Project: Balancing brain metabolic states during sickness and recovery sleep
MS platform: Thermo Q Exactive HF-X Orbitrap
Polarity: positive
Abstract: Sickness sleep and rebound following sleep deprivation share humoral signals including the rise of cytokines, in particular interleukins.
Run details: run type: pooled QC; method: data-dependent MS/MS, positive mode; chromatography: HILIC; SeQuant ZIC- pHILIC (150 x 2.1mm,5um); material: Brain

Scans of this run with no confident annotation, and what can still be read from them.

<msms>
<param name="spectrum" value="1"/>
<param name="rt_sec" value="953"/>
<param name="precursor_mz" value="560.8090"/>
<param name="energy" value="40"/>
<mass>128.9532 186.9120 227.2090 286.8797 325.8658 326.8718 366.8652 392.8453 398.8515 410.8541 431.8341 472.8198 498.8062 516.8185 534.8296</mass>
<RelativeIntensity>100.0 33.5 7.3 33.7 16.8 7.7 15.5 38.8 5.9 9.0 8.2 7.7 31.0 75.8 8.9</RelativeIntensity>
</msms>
Reads as inorganic or metal-containing ion. Confidence 0.80.

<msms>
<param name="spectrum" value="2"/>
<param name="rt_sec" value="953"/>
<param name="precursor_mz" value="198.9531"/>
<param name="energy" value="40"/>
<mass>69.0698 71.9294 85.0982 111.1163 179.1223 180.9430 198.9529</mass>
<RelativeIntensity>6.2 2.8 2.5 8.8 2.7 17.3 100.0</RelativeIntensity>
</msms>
[M+Na]+ of CH6O6P2, probably Medronic acid, O=P(O)(O)CP(=O)(O)O.

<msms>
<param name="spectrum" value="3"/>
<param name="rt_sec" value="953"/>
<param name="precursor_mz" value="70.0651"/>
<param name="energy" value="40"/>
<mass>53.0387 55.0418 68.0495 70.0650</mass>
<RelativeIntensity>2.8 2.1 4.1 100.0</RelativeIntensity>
<annotation>"C4H5+ loss of NH3" "" "" "C4H8N+ (precursor)"</annotation>
</msms>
Composition C4H8N+; not identified further. Confidence 1.00.

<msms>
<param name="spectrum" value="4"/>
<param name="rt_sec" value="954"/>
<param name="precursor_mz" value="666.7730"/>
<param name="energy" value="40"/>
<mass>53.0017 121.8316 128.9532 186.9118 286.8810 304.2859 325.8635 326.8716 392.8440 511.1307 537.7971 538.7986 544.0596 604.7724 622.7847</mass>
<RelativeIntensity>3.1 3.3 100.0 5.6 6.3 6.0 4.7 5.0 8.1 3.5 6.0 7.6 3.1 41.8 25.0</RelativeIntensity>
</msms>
Reads as inorganic or metal-containing ion. Confidence 0.80.

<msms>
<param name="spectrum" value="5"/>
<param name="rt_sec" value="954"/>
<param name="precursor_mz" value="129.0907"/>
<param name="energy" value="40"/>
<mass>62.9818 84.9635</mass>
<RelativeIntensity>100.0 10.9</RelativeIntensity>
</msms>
Tentative composition C7H13O2+. The spectrum may be mixed.

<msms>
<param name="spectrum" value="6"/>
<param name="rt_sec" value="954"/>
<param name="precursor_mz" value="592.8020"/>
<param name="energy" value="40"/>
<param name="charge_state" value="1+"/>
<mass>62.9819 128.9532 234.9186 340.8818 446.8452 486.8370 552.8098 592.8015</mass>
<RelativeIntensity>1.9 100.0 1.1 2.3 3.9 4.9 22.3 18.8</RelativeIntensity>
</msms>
Reads as inorganic or metal-containing ion. Confidence 0.80.

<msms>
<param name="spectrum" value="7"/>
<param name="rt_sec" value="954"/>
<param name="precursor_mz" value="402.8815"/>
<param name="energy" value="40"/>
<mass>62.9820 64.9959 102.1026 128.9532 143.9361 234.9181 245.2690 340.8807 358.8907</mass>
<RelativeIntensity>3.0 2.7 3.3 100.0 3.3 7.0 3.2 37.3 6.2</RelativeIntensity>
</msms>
Reads as inorganic or metal-containing ion. Confidence 0.80.

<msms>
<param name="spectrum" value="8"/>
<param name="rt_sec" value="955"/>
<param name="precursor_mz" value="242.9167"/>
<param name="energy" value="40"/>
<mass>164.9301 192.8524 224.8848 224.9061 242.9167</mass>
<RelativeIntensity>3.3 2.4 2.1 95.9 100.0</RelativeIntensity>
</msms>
Reads as inorganic or metal-containing ion. Confidence 0.65.

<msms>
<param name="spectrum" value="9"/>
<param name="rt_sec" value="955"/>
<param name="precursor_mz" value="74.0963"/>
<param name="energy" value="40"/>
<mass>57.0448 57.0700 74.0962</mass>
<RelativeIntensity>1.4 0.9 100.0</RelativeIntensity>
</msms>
Composition C4H12N+; not identified further.

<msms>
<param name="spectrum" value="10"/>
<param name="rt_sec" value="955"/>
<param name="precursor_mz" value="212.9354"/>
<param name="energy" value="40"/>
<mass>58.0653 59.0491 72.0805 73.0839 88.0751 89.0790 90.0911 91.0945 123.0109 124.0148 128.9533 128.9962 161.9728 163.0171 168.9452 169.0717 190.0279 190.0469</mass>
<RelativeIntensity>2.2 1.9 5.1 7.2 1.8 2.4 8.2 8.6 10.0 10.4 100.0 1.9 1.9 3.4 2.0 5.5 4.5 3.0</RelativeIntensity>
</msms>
No confident formula. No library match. The spectrum may be mixed.

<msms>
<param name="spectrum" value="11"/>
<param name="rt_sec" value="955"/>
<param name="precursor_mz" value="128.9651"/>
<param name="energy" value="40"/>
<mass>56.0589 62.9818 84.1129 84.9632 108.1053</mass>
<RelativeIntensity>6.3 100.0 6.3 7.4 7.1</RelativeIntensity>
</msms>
Reads as inorganic or metal-containing ion. Confidence 0.65. The spectrum may be mixed.

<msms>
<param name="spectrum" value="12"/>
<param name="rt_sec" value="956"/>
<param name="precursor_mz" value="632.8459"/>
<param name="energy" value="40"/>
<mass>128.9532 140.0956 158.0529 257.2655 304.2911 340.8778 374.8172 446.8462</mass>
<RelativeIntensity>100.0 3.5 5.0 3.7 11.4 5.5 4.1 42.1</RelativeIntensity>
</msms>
Reads as inorganic or metal-containing ion. Confidence 0.80.

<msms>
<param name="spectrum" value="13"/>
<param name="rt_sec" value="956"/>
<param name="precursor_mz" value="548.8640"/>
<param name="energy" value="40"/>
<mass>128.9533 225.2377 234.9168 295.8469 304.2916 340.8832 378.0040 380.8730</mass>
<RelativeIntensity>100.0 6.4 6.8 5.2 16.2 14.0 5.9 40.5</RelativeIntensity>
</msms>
Reads as inorganic or metal-containing ion. Confidence 0.80.

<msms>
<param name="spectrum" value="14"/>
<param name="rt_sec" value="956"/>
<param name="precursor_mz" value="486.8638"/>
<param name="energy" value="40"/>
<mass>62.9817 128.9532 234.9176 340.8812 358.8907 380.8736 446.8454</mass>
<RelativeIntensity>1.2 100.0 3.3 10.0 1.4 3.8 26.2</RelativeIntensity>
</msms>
Reads as inorganic or metal-containing ion. Confidence 0.80. The spectrum may be mixed.

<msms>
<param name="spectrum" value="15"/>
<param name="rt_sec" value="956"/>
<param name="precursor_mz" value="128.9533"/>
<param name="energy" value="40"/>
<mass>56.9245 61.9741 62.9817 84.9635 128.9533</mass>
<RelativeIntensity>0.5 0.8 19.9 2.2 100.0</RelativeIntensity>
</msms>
Reads as inorganic or metal-containing ion. Confidence 0.65.

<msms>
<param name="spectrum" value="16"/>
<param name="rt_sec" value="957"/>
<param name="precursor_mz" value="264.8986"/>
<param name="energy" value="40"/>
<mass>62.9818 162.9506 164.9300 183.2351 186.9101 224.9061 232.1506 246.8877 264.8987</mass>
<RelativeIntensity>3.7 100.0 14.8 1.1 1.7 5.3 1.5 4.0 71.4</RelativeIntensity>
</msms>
Reads as inorganic or metal-containing ion. Confidence 0.80.

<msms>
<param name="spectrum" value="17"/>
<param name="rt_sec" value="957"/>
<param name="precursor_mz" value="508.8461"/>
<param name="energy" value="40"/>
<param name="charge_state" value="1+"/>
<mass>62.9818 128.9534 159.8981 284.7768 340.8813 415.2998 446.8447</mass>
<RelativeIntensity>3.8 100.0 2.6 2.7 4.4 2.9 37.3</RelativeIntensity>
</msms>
Reads as inorganic or metal-containing ion. Confidence 0.80.

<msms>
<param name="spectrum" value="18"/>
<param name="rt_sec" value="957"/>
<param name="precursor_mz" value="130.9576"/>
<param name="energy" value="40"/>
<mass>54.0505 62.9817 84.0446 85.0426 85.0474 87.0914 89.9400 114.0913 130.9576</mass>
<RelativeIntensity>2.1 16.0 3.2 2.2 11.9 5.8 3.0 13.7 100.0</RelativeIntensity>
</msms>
No confident formula. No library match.

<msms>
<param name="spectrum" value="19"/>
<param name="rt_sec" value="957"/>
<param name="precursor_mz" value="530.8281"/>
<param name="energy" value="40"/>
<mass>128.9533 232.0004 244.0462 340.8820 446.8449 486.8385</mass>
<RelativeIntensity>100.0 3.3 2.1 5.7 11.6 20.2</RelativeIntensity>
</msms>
Reads as inorganic or metal-containing ion. A better scan would help confirm this. Confidence 0.78.

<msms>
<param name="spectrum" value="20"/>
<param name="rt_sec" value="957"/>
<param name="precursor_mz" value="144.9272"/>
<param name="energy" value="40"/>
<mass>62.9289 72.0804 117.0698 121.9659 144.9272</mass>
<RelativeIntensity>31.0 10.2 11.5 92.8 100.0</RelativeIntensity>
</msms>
Reads as inorganic or metal-containing ion. Confidence 0.65.

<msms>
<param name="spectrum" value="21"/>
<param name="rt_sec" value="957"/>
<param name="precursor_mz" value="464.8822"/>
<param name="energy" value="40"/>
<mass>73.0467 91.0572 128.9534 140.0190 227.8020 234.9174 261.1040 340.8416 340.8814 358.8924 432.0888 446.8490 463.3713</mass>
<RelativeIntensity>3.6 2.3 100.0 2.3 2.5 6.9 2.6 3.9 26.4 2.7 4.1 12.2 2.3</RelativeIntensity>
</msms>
Reads as inorganic or metal-containing ion. Confidence 0.80.

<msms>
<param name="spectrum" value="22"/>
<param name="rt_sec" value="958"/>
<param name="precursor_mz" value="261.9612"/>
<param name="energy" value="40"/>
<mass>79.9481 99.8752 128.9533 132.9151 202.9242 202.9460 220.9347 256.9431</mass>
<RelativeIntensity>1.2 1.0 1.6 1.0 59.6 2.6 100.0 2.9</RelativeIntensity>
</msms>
Reads as inorganic or metal-containing ion. Confidence 0.80.

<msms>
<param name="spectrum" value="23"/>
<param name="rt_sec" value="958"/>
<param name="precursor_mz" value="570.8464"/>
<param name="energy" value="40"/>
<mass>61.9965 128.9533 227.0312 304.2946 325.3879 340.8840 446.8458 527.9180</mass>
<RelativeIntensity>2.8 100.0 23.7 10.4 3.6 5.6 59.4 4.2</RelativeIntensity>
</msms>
Reads as inorganic or metal-containing ion. Confidence 0.80.

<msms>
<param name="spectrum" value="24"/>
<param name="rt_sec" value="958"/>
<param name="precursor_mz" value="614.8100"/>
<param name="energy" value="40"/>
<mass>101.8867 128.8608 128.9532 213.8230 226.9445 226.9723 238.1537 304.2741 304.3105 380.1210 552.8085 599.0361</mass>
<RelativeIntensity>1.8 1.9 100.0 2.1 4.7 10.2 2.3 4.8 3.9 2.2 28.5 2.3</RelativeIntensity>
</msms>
Reads as inorganic or metal-containing ion. Confidence 0.65.

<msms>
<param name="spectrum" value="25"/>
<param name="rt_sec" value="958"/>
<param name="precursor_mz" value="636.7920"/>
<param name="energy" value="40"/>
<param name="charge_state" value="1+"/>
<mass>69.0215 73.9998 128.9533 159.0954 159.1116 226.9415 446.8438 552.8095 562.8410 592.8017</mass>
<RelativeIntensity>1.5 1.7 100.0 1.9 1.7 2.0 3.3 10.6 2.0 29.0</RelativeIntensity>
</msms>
Reads as inorganic or metal-containing ion. A better scan would help confirm this. Confidence 0.78.
